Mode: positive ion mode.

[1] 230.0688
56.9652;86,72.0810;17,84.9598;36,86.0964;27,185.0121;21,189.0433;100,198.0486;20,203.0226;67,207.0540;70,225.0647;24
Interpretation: Losses from the precursor: C2H7N to 185.0121. Small ions: 86.0964 C5H12N+, 72.0810 C4H10N+. Possible markers: 86.0964 (leucine or isoleucine immonium). Formula: undetermined. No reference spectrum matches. Eluted at 1.4 min.

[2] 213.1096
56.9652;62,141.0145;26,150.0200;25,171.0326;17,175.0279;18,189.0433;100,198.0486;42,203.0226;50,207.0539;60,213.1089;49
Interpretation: Formula: undetermined. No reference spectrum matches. Eluted at 1.4 min.

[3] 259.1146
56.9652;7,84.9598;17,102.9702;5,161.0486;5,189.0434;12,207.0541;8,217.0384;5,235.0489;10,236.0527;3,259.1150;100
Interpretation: Formula: undetermined. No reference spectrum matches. Eluted at 1.5 min.

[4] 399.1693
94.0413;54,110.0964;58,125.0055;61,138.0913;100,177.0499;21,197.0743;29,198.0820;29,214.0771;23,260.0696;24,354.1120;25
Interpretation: Likely formula C17H26N4O5S ([M+H]+, ion C17H27N4O5S+). This scan alone may not settle the call. Eluted at 1.5 min.
Peak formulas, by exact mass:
94.0413 C6H6O+•
110.0964 C7H12N+
125.0055 C6H5OS+
138.0913 C8H12NO+
177.0499 C5H9N2O5+
197.0743 C9H13N2OS+
198.0820 C9H14N2OS+•
260.0696 C9H14N3O4S+
354.1120 C15H20N3O5S+ loss of C2H7N

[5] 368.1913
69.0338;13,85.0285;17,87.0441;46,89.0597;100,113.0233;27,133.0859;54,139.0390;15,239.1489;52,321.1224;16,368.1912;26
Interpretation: Losses from the precursor: C5H7NO3 to 239.1489. Tentative formulas, best first: C15H30NO9+ 0.81. If C15H30NO9+: fragment formulas: 239.1489 C10H23O6+, 139.0390 C7H7O3+, 113.0233 C5H5O3+, 89.0597 C4H9O2+, 87.0441 C4H7O2+, 85.0285 C4H5O2+, 69.0338 C4H5O+. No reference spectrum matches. Eluted at 1.5 min.

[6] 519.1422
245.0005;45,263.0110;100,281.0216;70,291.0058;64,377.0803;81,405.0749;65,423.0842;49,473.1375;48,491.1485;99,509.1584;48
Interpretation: Losses from the precursor: CO to 491.1485, CH2O2 to 473.1375. Formula: undetermined. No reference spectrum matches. Eluted at 1.5 min.

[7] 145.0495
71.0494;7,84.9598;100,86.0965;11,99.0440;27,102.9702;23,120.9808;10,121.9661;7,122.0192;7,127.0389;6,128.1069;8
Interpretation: Losses from the precursor: CH2O2 to 99.0440. Small ions: 127.0389 C6H7O3+, 99.0440 C5H7O2+, 71.0494 C4H7O+. Formula: undetermined. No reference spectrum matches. Eluted at 1.5 min.

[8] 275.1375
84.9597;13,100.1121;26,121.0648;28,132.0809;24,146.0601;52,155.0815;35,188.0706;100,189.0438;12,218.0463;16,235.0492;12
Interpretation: Tentative formulas, best first: C15H19N2O3+ 0.76. Top candidate: [M+H]+ of C15H18N2O3. If C15H19N2O3+: fragment formulas: 188.0706 C11H10NO2+, 155.0815 C7H11N2O2+, 146.0601 C9H8NO+, 132.0809 C9H10N+, 121.0648 C8H9O+, 100.1121 C6H14N+. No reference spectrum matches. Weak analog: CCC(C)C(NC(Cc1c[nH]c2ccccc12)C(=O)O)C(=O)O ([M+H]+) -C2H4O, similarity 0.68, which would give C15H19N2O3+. Eluted at 1.5 min.

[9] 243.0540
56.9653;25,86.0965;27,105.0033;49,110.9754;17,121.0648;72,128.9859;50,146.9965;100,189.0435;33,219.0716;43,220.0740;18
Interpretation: Small ions: 121.0648 C8H9O+. Tentative formulas, best first: C8H11N4O3S+ 0.45. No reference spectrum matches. Eluted at 1.5 min.

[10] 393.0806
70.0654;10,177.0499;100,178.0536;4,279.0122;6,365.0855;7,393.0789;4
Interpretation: Small ions: 70.0654 C4H8N+. Tentative formulas, best first: C12H18N4O9P+ 0.21. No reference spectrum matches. Eluted at 1.5 min.

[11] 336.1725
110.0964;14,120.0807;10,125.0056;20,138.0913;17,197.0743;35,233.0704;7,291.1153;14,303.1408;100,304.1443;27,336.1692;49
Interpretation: Losses from the precursor: C2H7N to 291.1153. Small ions: 138.0913 C8H12NO+, 120.0807 C8H10N+, 110.0964 C7H12N+. Formula: undetermined. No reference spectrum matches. Eluted at 1.5 min.

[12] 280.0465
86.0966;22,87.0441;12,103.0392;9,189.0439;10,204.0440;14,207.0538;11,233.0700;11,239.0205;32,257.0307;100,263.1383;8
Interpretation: Small ions: 87.0441 C4H7O2+. Formula: undetermined. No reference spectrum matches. Eluted at 1.5 min.

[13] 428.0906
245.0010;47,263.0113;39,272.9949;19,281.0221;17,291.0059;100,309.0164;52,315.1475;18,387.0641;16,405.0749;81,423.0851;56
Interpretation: Formula: undetermined. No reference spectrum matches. Eluted at 1.6 min.

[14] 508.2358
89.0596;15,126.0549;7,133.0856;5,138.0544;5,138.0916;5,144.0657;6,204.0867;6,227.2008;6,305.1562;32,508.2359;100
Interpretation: Likely formula C20H39NO12 ([M+Na]+, ion C20H39NNaO12+). This scan alone may not settle the call. Eluted at 1.6 min.
Candidates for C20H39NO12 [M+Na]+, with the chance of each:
CC(=O)NC1C(OCCOCCOCCOCCOCCOCCO)OC(CO)C(O)C1O (in silico): 17%
something else: 83%
Peak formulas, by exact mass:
89.0596 C4H9O2+
126.0549 C6H8NO2+
138.0544 C7H8NO2+
138.0916 C8H12NO+
144.0657 C6H10NO3+
204.0867 C8H14NO5+
227.2008 C14H27O2+
305.1562 C12H26NaO7+
508.2359 precursor

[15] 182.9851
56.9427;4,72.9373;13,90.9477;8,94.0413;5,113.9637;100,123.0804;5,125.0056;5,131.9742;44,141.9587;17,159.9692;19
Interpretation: Likely inorganic or metal-containing ion. Eluted at 1.6 min.

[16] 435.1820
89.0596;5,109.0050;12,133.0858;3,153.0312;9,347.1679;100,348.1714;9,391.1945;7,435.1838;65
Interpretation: Likely formula C17H32O11 ([M+Na]+, ion C17H32NaO11+). Another ion of the same compound would help confirm this. Eluted at 1.6 min.
Peak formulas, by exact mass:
89.0596 C4H9O2+
347.1679 C14H28NaO8+ loss of C3H4O3
391.1945 C16H32NaO9+ loss of CO2
435.1838 precursor

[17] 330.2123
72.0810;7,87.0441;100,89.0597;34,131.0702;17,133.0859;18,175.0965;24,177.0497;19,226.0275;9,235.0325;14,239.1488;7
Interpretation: Likely formula C13H28O8 ([M+NH4]+, ion C13H32NO8+). This scan alone may not settle the call. Eluted at 1.6 min.
Peak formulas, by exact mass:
87.0441 C4H7O2+
89.0597 C4H9O2+
131.0702 C6H11O3+
175.0965 C8H15O4+
239.1488 C10H23O6+ loss of C3H9NO2

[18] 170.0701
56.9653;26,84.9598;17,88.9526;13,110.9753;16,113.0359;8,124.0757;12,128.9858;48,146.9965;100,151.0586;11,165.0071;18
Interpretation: Small ions: 124.0757 C7H10NO+. Formula: undetermined. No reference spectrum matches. Eluted at 1.6 min.

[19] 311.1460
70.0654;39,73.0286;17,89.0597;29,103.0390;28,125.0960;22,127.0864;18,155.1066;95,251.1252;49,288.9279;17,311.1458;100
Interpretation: Losses from the precursor: C2H4O2 to 251.1252. Small ions: 155.1066 C9H15O2+, 127.0864 C6H11N2O+, 125.0960 C8H13O+, 103.0390 C4H7O3+, 89.0597 C4H9O2+, 73.0286 C3H5O2+, 70.0654 C4H8N+. Possible markers: 89.0597 (polyethylene glycol unit), 70.0654 (proline immonium). Tentative formulas, best first: C12H19N6O4+ 0.18. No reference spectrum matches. Eluted at 1.6 min.

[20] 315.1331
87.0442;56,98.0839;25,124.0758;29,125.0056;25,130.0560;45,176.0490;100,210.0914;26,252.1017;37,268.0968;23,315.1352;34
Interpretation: Likely metal adduct ion. Eluted at 1.6 min.

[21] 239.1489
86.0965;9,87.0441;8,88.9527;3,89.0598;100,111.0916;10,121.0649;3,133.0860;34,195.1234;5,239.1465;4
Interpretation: Likely pentaethylene glycol, OCCOCCOCCOCCOCCO or a close isomer (C10H22O6, [M+H]+). Eluted at 1.6 min.
Candidates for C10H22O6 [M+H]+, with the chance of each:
pentaethylene glycol, OCCOCCOCCOCCOCCO: 43%
something else: 57%
Peak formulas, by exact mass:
87.0441 C4H7O2+
89.0598 C4H9O2+
195.1234 C8H19O5+ loss of C2H4O
239.1465 precursor

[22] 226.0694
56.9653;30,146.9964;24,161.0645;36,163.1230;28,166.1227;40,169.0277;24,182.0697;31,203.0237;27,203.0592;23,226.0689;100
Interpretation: Formula: undetermined. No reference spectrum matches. Eluted at 1.6 min.

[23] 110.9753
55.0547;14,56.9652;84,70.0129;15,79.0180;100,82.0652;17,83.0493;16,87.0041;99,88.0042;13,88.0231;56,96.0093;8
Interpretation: Formula: undetermined. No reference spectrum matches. Eluted at 1.6 min.

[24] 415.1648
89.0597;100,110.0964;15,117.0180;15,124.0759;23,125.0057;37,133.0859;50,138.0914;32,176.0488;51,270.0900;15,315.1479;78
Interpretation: Likely formula C17H26N4O6S ([M+H]+, ion C17H27N4O6S+). Eluted at 1.6 min.
Peak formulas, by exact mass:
89.0597 C4H9O2+
110.0964 C7H12N+
117.0180 C4H5O4+
124.0759 C7H10NO+
125.0057 C6H5OS+
138.0914 C8H12NO+
270.0900 C11H16N3O3S+
315.1479 C13H23N4O3S+

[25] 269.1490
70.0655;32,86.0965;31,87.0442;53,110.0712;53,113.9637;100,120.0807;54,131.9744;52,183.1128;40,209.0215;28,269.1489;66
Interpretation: Ion formula probably C13H21N2O4+. Another ion of the same compound would help confirm this. Eluted at 1.6 min.
Peak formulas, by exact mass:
70.0655 C4H8N+
86.0965 C5H12N+
87.0442 C4H7O2+
120.0807 C8H10N+
183.1128 C9H15N2O2+ loss of C4H6O2
269.1489 precursor

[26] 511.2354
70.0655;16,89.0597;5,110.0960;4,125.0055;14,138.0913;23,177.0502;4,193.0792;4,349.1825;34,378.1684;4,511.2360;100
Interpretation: Losses from the precursor: C6H10O5 to 349.1825. Small ions: 138.0913 C8H12NO+, 110.0960 C7H12N+, 89.0597 C4H9O2+, 70.0655 C4H8N+. Possible markers: 70.0655 (proline immonium). Formula: undetermined. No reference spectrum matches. Eluted at 1.6 min.

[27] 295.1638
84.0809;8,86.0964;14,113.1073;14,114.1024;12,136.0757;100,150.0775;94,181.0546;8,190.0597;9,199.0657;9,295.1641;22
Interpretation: Tentatively H-Tyr-Ile-OH, CCC(C)C(NC(=O)C(N)Cc1ccc(O)cc1)C(=O)O or a related isomer (C15H22N2O4, [M+H]+). Likely class: Carboxylic acids and derivatives. Eluted at 1.6 min.
Peak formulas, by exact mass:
84.0809 C5H10N+
86.0964 C5H12N+
113.1073 C6H13N2+
136.0757 C8H10NO+
295.1641 precursor

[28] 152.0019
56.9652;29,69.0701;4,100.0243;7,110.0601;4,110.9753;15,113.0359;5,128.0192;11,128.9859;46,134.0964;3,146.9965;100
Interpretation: Likely metal adduct ion. Eluted at 1.6 min.

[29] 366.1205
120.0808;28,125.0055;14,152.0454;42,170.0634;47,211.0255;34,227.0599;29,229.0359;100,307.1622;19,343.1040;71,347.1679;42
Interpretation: Small ions: 152.0454 C6H6N3O2+, 120.0808 C8H10N+. Possible markers: 120.0808 (phenylalanine immonium). Formula: undetermined. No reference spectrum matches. Eluted at 1.7 min.

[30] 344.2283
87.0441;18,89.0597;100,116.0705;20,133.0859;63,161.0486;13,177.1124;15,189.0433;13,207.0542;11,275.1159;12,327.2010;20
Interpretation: Tentatively heptaethylene glycol, OCCOCCOCCOCCOCCOCCOCCO (C14H30O8, [M+NH4]+). Likely class: Organooxygen compounds. Eluted at 1.7 min.
Candidates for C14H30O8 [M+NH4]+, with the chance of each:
heptaethylene glycol, OCCOCCOCCOCCOCCOCCOCCO: 55%
something else: 45%
Peak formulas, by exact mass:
87.0441 C4H7O2+
89.0597 C4H9O2+
177.1124 C8H17O4+
327.2010 C14H31O8+ loss of NH3

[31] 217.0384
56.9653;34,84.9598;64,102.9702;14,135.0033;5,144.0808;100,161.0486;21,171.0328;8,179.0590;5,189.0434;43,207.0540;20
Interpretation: Reads as calcium adduct ion (CaC7H13O5+). Eluted at 1.7 min.

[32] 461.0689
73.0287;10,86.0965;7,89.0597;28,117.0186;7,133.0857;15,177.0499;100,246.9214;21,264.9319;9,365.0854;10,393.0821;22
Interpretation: Small ions: 117.0186 C4H5O4+, 89.0597 C4H9O2+, 86.0965 C5H12N+, 73.0287 C3H5O2+. Possible markers: 89.0597 (polyethylene glycol unit). Formula: undetermined. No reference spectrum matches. Eluted at 1.7 min.

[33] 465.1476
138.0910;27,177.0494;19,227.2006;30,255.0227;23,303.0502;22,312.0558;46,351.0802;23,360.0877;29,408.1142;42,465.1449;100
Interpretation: Formula: undetermined. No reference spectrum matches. Eluted at 1.7 min.

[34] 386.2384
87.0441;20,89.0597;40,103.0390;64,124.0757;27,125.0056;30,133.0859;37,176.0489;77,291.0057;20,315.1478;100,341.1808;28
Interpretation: Ion formula C16H36NO9+; adduct and structure open. This scan alone may not settle the call. Eluted at 1.7 min.

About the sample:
Source: Homo sapiens
MS platform: Q Exactive
Study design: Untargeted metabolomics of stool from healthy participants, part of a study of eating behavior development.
Method: C18 RP-UHPLC, Q Exactive, positive mode
Material: stool
Extract: ethanol-water (9:1)
Clinical group: healthy
Data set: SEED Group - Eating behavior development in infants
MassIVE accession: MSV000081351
